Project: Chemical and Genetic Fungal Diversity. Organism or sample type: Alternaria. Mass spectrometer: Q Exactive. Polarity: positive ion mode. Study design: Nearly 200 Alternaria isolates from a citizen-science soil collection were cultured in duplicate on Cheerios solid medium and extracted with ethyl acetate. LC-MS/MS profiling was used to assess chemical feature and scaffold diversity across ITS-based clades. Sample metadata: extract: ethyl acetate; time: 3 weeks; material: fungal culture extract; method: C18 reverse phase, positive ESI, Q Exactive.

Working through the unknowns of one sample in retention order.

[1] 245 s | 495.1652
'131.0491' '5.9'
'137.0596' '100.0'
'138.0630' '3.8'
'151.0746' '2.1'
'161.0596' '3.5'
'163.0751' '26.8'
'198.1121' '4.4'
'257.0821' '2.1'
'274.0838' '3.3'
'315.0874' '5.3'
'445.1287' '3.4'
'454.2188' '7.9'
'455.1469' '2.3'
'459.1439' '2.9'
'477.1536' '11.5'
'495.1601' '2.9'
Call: Tentative composition C27H27O9+. (p = 0.51).
Peaks:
  131.0491 = C9H7O+
  137.0596 = C8H9O2+
  163.0751 = C10H11O2+
  477.1536 = C27H25O8+ loss of H2O
  495.1601 = precursor

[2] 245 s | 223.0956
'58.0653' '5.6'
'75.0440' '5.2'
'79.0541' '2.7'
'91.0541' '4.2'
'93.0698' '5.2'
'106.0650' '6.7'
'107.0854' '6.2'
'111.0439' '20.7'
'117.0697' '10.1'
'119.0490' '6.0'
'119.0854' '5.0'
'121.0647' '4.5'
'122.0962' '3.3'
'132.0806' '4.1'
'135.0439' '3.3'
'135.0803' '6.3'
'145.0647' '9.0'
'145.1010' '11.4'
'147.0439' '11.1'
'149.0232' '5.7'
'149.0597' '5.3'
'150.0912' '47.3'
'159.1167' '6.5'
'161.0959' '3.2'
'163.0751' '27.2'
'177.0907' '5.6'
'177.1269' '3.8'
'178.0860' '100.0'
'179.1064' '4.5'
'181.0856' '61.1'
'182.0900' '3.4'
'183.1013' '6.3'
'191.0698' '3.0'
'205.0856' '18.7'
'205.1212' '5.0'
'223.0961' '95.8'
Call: Ion C12H15O4+, likely [M+H]+ of C12H14O4; structure open. (p = 0.81).
Peaks:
  75.0440 = C3H7O2+ loss of C9H8O2
  91.0541 = C7H7+ loss of C5H8O4
  93.0698 = C7H9+ loss of C5H6O4
  107.0854 = C8H11+ loss of C4H4O4
  111.0439 = C6H7O2+ loss of C6H8O2
  117.0697 = C9H9+ loss of C3H6O4
  119.0490 = C8H7O+ loss of C4H8O3
  119.0854 = C9H11+ loss of C3H4O4
  121.0647 = C8H9O+ loss of C4H6O3
  135.0803 = C9H11O+ loss of C3H4O3
  145.0647 = C10H9O+ loss of C2H6O3
  145.1010 = C11H13+ loss of CH2O4
  147.0439 = C9H7O2+ loss of C3H8O2
  149.0232 = C8H5O3+ loss of C4H10O
  149.0597 = C9H9O2+ loss of C3H6O2
  163.0751 = C10H11O2+ loss of C2H4O2
  177.0907 = C11H13O2+ loss of CH2O2
  179.1064 = C11H15O2+ loss of CO2
  181.0856 = C10H13O3+ loss of C2H2O
  205.0856 = C12H13O3+ loss of H2O
  223.0961 = precursor

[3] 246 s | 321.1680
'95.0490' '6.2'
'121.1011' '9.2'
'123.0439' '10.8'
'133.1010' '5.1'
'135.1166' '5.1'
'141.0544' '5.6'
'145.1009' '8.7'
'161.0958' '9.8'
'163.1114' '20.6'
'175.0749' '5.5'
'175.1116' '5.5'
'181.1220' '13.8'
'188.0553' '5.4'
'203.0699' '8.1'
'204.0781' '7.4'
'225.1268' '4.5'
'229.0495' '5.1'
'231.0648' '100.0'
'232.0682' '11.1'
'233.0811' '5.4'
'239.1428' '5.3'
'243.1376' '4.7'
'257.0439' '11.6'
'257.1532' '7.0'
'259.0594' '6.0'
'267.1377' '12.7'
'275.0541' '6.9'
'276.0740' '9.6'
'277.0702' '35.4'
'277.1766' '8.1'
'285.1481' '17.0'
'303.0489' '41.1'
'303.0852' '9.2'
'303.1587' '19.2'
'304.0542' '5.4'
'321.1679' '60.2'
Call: Ion C18H25O5+, likely [M+H]+ of C18H24O5; structure open. Much of the strong signal is not assigned to this ion.

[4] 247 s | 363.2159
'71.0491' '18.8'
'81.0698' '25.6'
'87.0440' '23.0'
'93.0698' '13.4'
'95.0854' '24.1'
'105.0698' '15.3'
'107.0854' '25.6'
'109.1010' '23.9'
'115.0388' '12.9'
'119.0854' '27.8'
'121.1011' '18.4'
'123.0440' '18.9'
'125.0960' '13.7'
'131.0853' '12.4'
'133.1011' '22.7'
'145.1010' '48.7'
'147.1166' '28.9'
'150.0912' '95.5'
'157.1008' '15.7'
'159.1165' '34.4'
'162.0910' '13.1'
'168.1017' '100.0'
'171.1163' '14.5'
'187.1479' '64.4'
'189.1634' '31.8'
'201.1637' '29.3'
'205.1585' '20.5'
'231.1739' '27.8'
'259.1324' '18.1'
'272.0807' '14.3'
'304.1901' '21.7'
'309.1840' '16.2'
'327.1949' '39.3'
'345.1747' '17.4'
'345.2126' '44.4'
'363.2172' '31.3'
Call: Ion C21H31O5+, likely [M+H]+ of C21H30O5; structure open. (p = 0.77).
Peaks:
  71.0491 = C4H7O+
  81.0698 = C6H9+
  87.0440 = C4H7O2+
  93.0698 = C7H9+
  95.0854 = C7H11+
  105.0698 = C8H9+
  107.0854 = C8H11+
  109.1010 = C8H13+
  115.0388 = C5H7O3+
  119.0854 = C9H11+
  121.1011 = C9H13+
  123.0440 = C7H7O2+
  125.0960 = C8H13O+
  131.0853 = C10H11+
  133.1011 = C10H13+
  145.1010 = C11H13+
  147.1166 = C11H15+
  157.1008 = C12H13+
  159.1165 = C12H15+
  171.1163 = C13H15+ loss of C8H16O5
  187.1479 = C14H19+ loss of C7H12O5
  189.1634 = C14H21+ loss of C7H10O5
  201.1637 = C15H21+ loss of C6H10O5
  205.1585 = C14H21O+ loss of C7H10O4
  231.1739 = C16H23O+ loss of C5H8O4
  259.1324 = C16H19O3+ loss of C5H12O2
  309.1840 = C21H25O2+ loss of 3 H2O
  327.1949 = C21H27O3+ loss of 2 H2O
  363.2172 = precursor

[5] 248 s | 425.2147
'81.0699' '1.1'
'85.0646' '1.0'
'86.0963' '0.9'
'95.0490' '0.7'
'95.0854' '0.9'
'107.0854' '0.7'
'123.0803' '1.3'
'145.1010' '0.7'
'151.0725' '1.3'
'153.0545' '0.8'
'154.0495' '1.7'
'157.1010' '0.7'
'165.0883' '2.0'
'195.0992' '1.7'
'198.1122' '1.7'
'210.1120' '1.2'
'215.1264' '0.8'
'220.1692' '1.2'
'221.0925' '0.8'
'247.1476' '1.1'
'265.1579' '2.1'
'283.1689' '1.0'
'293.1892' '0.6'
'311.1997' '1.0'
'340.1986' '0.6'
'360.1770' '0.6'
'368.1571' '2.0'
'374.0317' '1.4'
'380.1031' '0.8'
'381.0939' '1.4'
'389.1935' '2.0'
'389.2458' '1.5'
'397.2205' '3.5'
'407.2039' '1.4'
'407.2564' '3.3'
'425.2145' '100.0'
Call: Precursor loses H2O to 407.2039, CO to 397.2205, 2 H2O to 389.1935. Small ions: 157.1010 C12H13+, 154.0495 C7H8NO3+, 153.0545 C8H9O3+, 145.1010 C11H13+, 123.0803 C8H11O+, 107.0854 C8H11+, 95.0854 C7H11+, 95.0490 C6H7O+, 86.0963 C5H12N+, 85.0646 C5H9O+, 81.0699 C6H9+. Commonly read as 86.0963 (leucine or isoleucine immonium), though other structures fit. Formula: undetermined. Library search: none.

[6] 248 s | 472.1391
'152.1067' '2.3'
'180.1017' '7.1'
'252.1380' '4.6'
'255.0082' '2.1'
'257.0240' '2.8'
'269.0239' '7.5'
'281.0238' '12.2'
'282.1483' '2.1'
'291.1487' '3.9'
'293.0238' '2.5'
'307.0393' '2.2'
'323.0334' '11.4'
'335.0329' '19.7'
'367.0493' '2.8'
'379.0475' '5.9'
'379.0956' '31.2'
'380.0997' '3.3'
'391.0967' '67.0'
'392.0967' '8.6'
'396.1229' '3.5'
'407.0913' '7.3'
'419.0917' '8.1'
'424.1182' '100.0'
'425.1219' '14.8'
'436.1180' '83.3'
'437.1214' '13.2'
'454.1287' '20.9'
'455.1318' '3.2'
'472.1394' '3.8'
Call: Precursor loses H2O to 454.1287, 2 H2O to 436.1180. Formula: undetermined. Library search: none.

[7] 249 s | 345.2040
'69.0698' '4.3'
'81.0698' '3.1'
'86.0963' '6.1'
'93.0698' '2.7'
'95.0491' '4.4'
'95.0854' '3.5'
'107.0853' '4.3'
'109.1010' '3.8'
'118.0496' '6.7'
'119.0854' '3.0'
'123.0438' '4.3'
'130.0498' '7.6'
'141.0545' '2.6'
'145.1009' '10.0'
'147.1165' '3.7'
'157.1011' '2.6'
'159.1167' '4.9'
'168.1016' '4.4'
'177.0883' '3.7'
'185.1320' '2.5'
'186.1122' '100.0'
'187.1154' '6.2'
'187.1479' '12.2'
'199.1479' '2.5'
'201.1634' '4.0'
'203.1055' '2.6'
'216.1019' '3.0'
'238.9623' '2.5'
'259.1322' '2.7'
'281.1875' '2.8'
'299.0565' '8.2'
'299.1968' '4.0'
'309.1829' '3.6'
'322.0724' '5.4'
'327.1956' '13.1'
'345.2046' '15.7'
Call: Composition C21H29O4+; not identified further. This scan alone may not settle the call. Much of the strong signal is not assigned to this ion.

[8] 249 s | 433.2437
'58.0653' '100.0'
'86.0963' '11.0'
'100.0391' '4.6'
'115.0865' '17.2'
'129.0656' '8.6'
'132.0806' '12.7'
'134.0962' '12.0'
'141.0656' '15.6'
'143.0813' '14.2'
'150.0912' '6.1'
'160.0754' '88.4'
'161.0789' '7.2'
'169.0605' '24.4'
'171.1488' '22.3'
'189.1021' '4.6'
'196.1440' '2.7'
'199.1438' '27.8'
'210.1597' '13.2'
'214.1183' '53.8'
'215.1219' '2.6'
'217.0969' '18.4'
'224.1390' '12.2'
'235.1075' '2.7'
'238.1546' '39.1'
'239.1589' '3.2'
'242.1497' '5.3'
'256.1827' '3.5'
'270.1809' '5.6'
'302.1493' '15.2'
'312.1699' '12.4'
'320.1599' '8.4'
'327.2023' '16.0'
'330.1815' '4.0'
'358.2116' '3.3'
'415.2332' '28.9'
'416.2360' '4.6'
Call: Tentatively CC(C)CC1NC(=O)C(C)N(C)C(=O)CNC(=O)C(C(O)c2ccccc2)N(C)C1=O or a related isomer (C22H32N4O5, [M+H]+). Class: Carboxylic acids and derivatives. (p = 0.66).
Peaks:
  58.0653 = C3H8N+
  86.0963 = C5H12N+
  100.0391 = C4H6NO2+
  115.0865 = C5H11N2O+
  129.0656 = C5H9N2O2+
  132.0806 = C9H10N+
  134.0962 = C9H12N+
  141.0656 = C6H9N2O2+
  143.0813 = C6H11N2O2+
  150.0912 = C9H12NO+
  160.0754 = C10H10NO+
  169.0605 = C7H9N2O3+
  171.1488 = C9H19N2O+
  189.1021 = C11H13N2O+
  199.1438 = C10H19N2O2+
  210.1597 = C11H20N3O+
  214.1183 = C9H16N3O3+
  217.0969 = C12H13N2O2+
  224.1390 = C11H18N3O2+
  238.1546 = C12H20N3O2+ loss of C10H13NO3
  242.1497 = C11H20N3O3+ loss of C11H13NO2
  270.1809 = C13H24N3O3+ loss of C9H9NO2
  302.1493 = C16H20N3O3+ loss of C6H13NO2
  312.1699 = C18H22N3O2+ loss of C4H11NO3
  320.1599 = C16H22N3O4+ loss of C6H11NO
  327.2023 = C15H27N4O4+ loss of C7H6O
  330.1815 = C18H24N3O3+ loss of C4H9NO2
  415.2332 = C22H31N4O4+ loss of H2O
Ranked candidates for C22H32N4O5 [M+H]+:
  CC(C)CC1NC(=O)C(C)N(C)C(=O)CNC(=O)C(C(O)c2ccccc2)N(C)C1=O: 66%
  none of these: 34%
